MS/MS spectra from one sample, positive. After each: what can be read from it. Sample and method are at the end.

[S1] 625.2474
strong (>30%): 281.0992 [C12H18NaO6+] 625.2471 [precursor]
medium (5-30%): 195.0629 [C8H12NaO4+] 367.1374 [C16H24NaO8+] 453.1735 [C20H30NaO10+] 509.2726 [C25H42NaO9+] 539.2102 [C24H36NaO12+ loss of C4H6O2]
weak (<5%): 79.0546 121.1015 [C9H13+] 145.1007 196.1749 228.8605 271.1063 543.3134 545.2457
Assignment: Tentatively CC1CC(=O)OC(C)CC(=O)OC(C)CC(=O)OC(C)CC(=O)OC(C)CC(=O)OC(C)CC(=O)OC(C)CC(=O)O1 (C28H42O14, [M+Na]+). Confidence 0.56. RT 10.0 min.
Ranked candidates for C28H42O14 [M+Na]+: 0.56 CC1CC(=O)OC(C)CC(=O)OC(C)CC(=O)OC(C)CC(=O)OC(C)CC(=O)OC(C)CC(=O)OC(C)CC(=O)O1 | 0.06 CCC1OC(=O)C(CC)OC(=O)C(CC)OC(=O)C(CC)OC(=O)C(CC)OC(=O)C(CC)OC(=O)C(CC)OC1=O | 0.38 other

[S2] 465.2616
strong (>30%): 155.0105 [C3H8O5P+] 311.2577 [C19H35O3+]
medium (5-30%): 81.0701 [C6H9+] 83.0857 [C6H11+] 93.0701 [C7H9+] 95.0856 [C7H11+] 97.1013 [C7H13+] 98.9843 [H4O4P+] 107.0856 [C8H11+] 109.1013 [C8H13+] 121.1013 [C9H13+] 135.1169 [C10H15+] 237.2216 [C16H29O+] 447.2513 [C22H40O7P+ loss of H2O]
weak (<5%): 123.1168 [C9H15+] 136.9999 [C3H6O4P+] 149.1328 [C11H17+] 219.2111 [C16H27+]
Assignment: Best ion formula, uncertain: C22H42O8P+. Confidence 0.81. RT 10.1 min.

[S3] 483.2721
strong (>30%): 286.2455 311.2577 [C19H35O3+]
medium (5-30%): 81.0701 [C6H9+] 83.0857 [C6H11+] 95.0856 [C7H11+] 97.1012 [C7H13+] 109.1013 [C8H13+] 121.1014 [C9H13+] 135.1170 [C10H15+] 211.2057 [C14H27O+] 212.2092 285.2422 [C17H33O3+] 483.2780 [precursor]
weak (<5%): 85.1011 [C6H13+] 93.0701 [C7H9+] 107.0857 [C8H11+] 111.1167 123.1169 [C9H15+]
Assignment: Tentatively the lipid LPG 16:1 (C22H43O9P, [M+H]+). Confidence 0.51. RT 10.0 min.

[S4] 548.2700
strong (>30%): 83.0494 [C5H7O+] 155.0706 [C8H11O3+] 488.2916
medium (5-30%): 89.0597 [C4H9O2+] 91.0544 [C7H7+] 93.0700 [C7H9+] 95.0858 [C7H11+] 101.0599 [C5H9O2+] 128.9650 131.0859 [C10H11+] 135.0811 [C9H11O+] 181.8453 188.9628 198.7890 311.3130 380.2182 447.3480
Assignment: Best ion formula, uncertain: C25H42NO12+. Confidence 0.64. RT 10.1 min.
Ranked candidates for C25H38O12 [M+NH4]+: 0.12 CCCC(=O)OCCCCOC(=O)CCC1(C)OCC(COC(=O)C=CC(=O)OC2COC(C)(C)O2)O1 | 0.88 other

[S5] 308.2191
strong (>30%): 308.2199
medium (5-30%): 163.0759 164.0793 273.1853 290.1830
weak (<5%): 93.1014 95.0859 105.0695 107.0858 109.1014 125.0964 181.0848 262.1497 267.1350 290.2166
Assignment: Best ion formula, uncertain: C16H31NNaO3+. Another ion of the same compound would help confirm this. RT 10.0 min.

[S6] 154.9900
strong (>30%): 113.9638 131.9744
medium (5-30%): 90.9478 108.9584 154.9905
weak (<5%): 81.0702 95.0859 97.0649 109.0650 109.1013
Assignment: Reads as iron adduct ion (FeC4H7N2O+). Confidence 0.92. RT 10.1 min.

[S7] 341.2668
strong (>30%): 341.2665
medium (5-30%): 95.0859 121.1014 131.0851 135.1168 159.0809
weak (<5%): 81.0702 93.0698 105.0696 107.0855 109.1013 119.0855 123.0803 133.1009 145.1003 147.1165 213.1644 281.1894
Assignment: By mass alone: 135.1168 C10H15+, 133.1009 C10H13+, 131.0851 C10H11+, 123.0803 C8H11O+, 121.1014 C9H13+, 119.0855 C9H11+, 109.1013 C8H13+, 107.0855 C8H11+, 105.0696 C8H9+, 95.0859 C7H11+, 93.0698 C7H9+, 81.0702 C6H9+. RT 10.0 min.

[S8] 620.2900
strong (>30%): 155.0705 [C8H11O3+]
medium (5-30%): 87.0442 [C4H7O2+] 121.1014 [C9H13+] 233.1894 [C16H25O+] 241.1080 [C12H17O5+] 259.1179 [C12H19O6+] 447.3470
weak (<5%): 83.0495 [C5H7O+] 89.0600 [C4H9O2+] 97.0652 [C6H9O+] 101.0595 [C5H9O2+] 117.0909 121.0566 133.0862 [C6H13O3+] 216.1477 327.1462 345.1534 558.8929
Assignment: Ion C28H46NO14+, likely [M+NH4]+ of C28H42O14; structure open. Confidence 0.72. RT 10.1 min.
Ranked candidates for C28H42O14 [M+NH4]+: 0.46 CC1CC(=O)OC(C)CC(=O)OC(C)CC(=O)OC(C)CC(=O)OC(C)CC(=O)OC(C)CC(=O)OC(C)CC(=O)O1 | 0.13 CCC1OC(=O)C(CC)OC(=O)C(CC)OC(=O)C(CC)OC(=O)C(CC)OC(=O)C(CC)OC(=O)C(CC)OC1=O | 0.41 other

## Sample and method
Organism: Pseudo-nitzschia galaxiae
MS platform: Q-Exactive
Extract: filtered (DOM)
Material: culture dissolved organic matter
Dataset: Pseudonitzschia Metabolomes
Tags: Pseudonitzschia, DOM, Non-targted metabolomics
